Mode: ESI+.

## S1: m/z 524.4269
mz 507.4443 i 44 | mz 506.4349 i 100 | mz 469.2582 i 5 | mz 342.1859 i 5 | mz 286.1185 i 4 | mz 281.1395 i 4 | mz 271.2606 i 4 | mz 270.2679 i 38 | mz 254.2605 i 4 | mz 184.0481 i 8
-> Best ion formula, uncertain: C31H58NO5+. This scan alone may not settle the call. Observed at 24.1 min.

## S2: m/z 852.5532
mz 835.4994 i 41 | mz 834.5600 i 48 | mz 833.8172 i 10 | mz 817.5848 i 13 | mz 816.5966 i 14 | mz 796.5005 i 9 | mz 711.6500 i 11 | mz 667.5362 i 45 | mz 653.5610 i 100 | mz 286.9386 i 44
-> Best ion formula, uncertain: C43H83NO13P+. Another ion of the same compound would help confirm this. Observed at 24.1 min.

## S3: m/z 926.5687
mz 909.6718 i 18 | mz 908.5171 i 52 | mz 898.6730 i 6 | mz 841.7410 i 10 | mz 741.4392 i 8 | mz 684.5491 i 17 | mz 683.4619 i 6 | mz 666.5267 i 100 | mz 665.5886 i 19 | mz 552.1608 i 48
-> Best ion formula, uncertain: C49H85NO13P+. Observed at 24.1 min.

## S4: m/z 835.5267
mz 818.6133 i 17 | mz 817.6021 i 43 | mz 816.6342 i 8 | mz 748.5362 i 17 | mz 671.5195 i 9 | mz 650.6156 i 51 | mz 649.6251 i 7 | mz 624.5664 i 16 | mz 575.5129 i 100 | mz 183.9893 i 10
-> Best ion formula, uncertain: C48H76NaO10+. Observed at 24.2 min.

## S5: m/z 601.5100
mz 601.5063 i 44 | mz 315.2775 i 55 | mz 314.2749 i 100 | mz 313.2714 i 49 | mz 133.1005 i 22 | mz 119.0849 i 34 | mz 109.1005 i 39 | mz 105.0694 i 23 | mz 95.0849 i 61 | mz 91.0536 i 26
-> By mass alone: 133.1005 C10H13+, 119.0849 C9H11+, 109.1005 C8H13+, 105.0694 C8H9+, 95.0849 C7H11+, 91.0536 C7H7+. Observed at 24.3 min.

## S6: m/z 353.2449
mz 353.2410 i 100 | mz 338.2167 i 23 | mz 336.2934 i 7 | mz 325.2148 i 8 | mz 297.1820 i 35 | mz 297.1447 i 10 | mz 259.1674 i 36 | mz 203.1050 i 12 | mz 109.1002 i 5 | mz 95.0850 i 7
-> Neutral losses: C2H4 to 325.2148, C4H8 to 297.1820. By mass alone: 109.1002 C8H13+, 95.0850 C7H11+. Observed at 24.3 min.

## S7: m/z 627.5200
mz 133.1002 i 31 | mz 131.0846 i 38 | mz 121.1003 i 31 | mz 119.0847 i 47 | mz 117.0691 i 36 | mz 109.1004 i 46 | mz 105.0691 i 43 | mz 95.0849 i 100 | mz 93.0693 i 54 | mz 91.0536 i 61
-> By mass alone: 133.1002 C10H13+, 131.0846 C10H11+, 121.1003 C9H13+, 119.0847 C9H11+, 117.0691 C9H9+, 109.1004 C8H13+, 105.0691 C8H9+, 95.0849 C7H11+, 93.0693 C7H9+, 91.0536 C7H7+. Observed at 24.5 min.

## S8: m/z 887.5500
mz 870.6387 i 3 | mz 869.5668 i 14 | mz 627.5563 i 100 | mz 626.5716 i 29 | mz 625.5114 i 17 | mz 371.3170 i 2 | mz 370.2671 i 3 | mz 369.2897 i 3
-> Tentatively the lipid PI 38:5 (C47H81O13P, [M+H]+). What was isolated is the M+2 isotope of that ion. Observed at 24.5 min.

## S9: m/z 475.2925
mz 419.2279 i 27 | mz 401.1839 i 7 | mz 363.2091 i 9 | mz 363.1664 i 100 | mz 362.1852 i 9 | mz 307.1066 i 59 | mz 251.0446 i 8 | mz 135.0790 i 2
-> Best ion formula, uncertain: C28H44O4P+. The call may need more than this one scan. Much of the strong signal is not assigned to this ion. Observed at 24.6 min.

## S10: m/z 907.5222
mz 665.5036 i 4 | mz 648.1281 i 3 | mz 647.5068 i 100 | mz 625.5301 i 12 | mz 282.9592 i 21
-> C47H81NaO13P+; most likely C47H81O13P as [M+Na]+. No structure assigned. This scan alone may not settle the call. Observed at 24.6 min.
Annotated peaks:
- 282.9592 = C8H5NaO8P+
- 625.5301 = C45H69O+

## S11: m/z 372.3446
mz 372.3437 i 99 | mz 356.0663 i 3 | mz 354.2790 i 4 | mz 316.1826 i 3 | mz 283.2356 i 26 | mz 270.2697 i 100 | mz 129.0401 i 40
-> Best ion formula, uncertain: C22H46NO3+. This scan alone may not settle the call. Much of the strong signal is not assigned to this ion. Observed at 24.6 min.

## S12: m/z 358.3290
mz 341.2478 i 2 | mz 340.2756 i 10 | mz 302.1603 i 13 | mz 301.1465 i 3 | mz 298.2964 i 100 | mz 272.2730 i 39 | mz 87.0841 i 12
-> Ion formula C21H44NO3+; adduct and structure open. This scan alone may not settle the call. Observed at 24.7 min.

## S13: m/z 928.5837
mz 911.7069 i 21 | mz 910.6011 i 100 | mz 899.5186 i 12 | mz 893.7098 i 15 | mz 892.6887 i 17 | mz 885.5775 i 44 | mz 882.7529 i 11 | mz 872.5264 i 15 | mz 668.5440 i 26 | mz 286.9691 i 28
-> Best ion formula, uncertain: C49H87NO13P+. Observed at 24.7 min.

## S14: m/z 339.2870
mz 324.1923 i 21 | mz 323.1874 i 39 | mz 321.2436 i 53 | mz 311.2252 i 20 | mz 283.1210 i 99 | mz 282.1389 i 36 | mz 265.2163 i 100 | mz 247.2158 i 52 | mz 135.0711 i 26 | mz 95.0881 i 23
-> Best ion formula, uncertain: C21H39O3+. This scan alone may not settle the call. Much of the strong signal is not assigned to this ion. Observed at 24.7 min.

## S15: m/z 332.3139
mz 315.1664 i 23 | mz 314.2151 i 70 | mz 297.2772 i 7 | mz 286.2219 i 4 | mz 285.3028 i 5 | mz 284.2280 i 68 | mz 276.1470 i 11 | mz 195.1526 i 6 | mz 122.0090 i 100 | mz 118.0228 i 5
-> Best ion formula, uncertain: C19H42NO3+. This scan alone may not settle the call. Observed at 24.8 min.

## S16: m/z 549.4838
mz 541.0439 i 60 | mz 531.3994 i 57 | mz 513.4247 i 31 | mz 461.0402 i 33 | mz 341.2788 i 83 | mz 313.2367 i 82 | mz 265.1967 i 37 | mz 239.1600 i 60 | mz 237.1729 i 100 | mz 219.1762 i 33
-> Ion formula C35H65O4+; adduct and structure open. This scan alone may not settle the call. Observed at 24.9 min.

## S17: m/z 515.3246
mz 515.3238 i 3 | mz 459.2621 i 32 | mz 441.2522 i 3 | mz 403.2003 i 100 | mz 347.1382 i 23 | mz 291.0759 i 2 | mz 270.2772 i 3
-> C31H48O4P+; most likely C31H47O4P as [M+H]+. No structure assigned. Observed at 24.9 min.
Annotated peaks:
- 347.1382 = C19H24O4P+
- 403.2003 = C23H32O4P+
- 459.2621 = C27H40O4P+
- 515.3238 = C31H48O4P+ (precursor)

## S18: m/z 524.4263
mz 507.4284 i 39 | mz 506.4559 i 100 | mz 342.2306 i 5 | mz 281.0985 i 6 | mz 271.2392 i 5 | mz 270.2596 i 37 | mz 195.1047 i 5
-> Best ion formula, uncertain: C31H58NO5+. This scan alone may not settle the call. Observed at 25.1 min.

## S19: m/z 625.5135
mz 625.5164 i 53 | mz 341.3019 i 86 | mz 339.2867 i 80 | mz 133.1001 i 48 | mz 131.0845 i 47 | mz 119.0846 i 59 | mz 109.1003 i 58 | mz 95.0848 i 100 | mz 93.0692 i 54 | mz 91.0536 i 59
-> Best ion formula, uncertain: C41H69O4+. Observed at 25.1 min.
Annotated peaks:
- 91.0536 = C7H7+
- 93.0692 = C7H9+
- 95.0848 = C7H11+
- 109.1003 = C8H13+
- 119.0846 = C9H11+
- 131.0845 = C10H11+
- 133.1001 = C10H13+
- 339.2867 = C21H39O3+
- 341.3019 = C21H41O3+
- 625.5164 = C41H69O4+ (precursor)

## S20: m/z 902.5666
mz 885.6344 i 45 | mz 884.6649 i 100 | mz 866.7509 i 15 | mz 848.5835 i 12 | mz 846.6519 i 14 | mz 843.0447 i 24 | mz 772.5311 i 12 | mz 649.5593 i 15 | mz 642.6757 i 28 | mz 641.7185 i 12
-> Best ion formula, uncertain: C47H85NO13P+. Another ion of the same compound would help confirm this. Much of the strong signal is not assigned to this ion. Observed at 25.1 min.

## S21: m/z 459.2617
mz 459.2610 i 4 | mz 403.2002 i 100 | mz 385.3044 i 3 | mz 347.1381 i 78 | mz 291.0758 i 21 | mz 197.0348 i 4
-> Best ion formula, uncertain: C27H40O4P+. Observed at 25.1 min.
Annotated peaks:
- 291.0758 = C15H16O4P+
- 347.1381 = C19H24O4P+
- 403.2002 = C23H32O4P+
- 459.2610 = C27H40O4P+ (precursor)

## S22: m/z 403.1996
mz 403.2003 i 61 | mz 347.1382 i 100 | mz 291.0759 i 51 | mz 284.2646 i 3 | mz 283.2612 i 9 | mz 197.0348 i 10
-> Best ion formula, uncertain: C23H32O4P+. Observed at 25.1 min.
Possible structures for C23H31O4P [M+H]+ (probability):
- Cc1cc2c(c(C(C)(C)C)c1)OP(=O)(O)Oc1c(cc(C)cc1C(C)(C)C)C2, p=31%
- other, p=69%
Annotated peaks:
- 197.0348 = C9H10O3P+
- 291.0759 = C15H16O4P+
- 347.1382 = C19H24O4P+
- 403.2003 = C23H32O4P+ (precursor)

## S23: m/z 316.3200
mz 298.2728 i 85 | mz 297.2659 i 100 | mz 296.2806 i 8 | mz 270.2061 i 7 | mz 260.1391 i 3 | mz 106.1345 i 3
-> Best ion formula, uncertain: C19H42NO2+. This scan alone may not settle the call. Observed at 25.2 min.

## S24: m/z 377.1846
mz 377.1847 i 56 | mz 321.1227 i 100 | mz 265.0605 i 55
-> Best ion formula, uncertain: C21H30O4P+. Observed at 25.2 min.
Possible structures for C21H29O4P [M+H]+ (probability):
- bis(4-tert-butylphenyl) methyl phosphate, COP(=O)(Oc1ccc(C(C)(C)C)cc1)Oc1ccc(C(C)(C)C)cc1, p=21%
- bis(2-tert-butylphenyl) methyl phosphate, COP(=O)(Oc1ccccc1C(C)(C)C)Oc1ccccc1C(C)(C)C, p=4%
- other, p=75%
Annotated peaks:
- 265.0605 = C13H14O4P+
- 321.1227 = C17H22O4P+
- 377.1847 = C21H30O4P+ (precursor)

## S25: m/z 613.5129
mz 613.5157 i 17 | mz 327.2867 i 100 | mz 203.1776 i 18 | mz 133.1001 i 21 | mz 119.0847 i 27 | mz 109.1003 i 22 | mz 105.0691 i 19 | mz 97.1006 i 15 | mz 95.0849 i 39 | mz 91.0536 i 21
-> Best ion formula, uncertain: C40H69O4+. Observed at 25.3 min.
Annotated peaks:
- 91.0536 = C7H7+
- 95.0849 = C7H11+
- 97.1006 = C7H13+
- 105.0691 = C8H9+
- 109.1003 = C8H13+
- 119.0847 = C9H11+
- 133.1001 = C10H13+
- 203.1776 = C15H23+
- 327.2867 = C20H39O3+
- 613.5157 = C40H69O4+ (precursor)

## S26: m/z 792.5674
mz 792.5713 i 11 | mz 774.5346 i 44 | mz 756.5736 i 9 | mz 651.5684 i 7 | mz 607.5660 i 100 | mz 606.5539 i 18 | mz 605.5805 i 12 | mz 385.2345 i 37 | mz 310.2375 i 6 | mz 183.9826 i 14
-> Ion formula C42H83NO10P+; adduct and structure open. Observed at 25.4 min.

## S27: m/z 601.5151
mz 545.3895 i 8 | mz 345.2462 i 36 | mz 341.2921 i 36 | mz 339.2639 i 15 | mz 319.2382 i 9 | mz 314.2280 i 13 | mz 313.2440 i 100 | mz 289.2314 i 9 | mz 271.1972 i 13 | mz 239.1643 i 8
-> Best ion formula, uncertain: C39H69O4+. This scan alone may not settle the call. Much of the strong signal is not assigned to this ion. Observed at 25.5 min.

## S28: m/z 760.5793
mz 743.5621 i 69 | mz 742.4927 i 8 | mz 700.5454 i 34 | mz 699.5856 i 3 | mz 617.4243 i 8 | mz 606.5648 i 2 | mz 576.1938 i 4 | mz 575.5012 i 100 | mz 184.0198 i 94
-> Ion formula C42H83NO8P+; adduct and structure open. This scan alone may not settle the call. Observed at 25.5 min.

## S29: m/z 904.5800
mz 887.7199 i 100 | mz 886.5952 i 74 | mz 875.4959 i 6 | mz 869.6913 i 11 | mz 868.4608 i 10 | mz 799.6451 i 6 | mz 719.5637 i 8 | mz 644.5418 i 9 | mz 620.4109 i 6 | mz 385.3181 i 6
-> Best ion formula, uncertain: C47H87NO13P+. This scan alone may not settle the call. Much of the strong signal is not assigned to this ion. Observed at 25.5 min.

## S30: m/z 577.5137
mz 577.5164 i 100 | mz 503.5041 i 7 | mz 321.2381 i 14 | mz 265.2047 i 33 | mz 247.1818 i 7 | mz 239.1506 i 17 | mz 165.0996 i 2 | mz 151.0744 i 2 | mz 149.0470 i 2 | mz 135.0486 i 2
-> Ion formula C37H69O4+; adduct and structure open. This scan alone may not settle the call. Observed at 25.5 min.

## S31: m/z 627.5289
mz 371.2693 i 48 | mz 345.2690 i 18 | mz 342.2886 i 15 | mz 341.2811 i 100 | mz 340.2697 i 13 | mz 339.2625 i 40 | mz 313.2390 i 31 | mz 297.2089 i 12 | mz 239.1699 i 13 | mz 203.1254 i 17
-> Ion formula C41H71O4+; adduct and structure open. This scan alone may not settle the call. Observed at 25.6 min.

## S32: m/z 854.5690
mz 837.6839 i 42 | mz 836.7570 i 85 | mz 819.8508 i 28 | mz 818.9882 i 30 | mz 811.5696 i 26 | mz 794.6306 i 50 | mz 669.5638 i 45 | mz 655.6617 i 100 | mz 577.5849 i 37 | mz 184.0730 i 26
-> Best ion formula, uncertain: C43H85NO13P+. This scan alone may not settle the call. Much of the strong signal is not assigned to this ion. Observed at 25.6 min.

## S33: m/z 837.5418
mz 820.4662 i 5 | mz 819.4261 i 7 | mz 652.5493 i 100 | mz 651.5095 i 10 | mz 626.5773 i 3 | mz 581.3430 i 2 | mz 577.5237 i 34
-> Probably PI 34:1, C43H81O13P, as [M+H]+. Another ion of the same compound would help confirm this. Observed at 25.6 min.

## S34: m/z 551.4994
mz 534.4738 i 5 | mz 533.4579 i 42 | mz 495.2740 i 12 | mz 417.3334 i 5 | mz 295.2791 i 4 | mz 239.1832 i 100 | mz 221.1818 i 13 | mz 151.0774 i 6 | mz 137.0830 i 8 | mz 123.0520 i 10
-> Ion formula C35H67O4+; adduct and structure open. This scan alone may not settle the call. Observed at 25.6 min.

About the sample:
Source: Homo sapiens
Instrument: LTQ Orbitrap Velos
Preparation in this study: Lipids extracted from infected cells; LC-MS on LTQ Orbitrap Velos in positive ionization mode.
Dose: MOI 5
Time: 24 h post-infection
Strain: 2B4
Material: cells
Treatment: icSARS-CoV delta ORF6 mutant infection
Method: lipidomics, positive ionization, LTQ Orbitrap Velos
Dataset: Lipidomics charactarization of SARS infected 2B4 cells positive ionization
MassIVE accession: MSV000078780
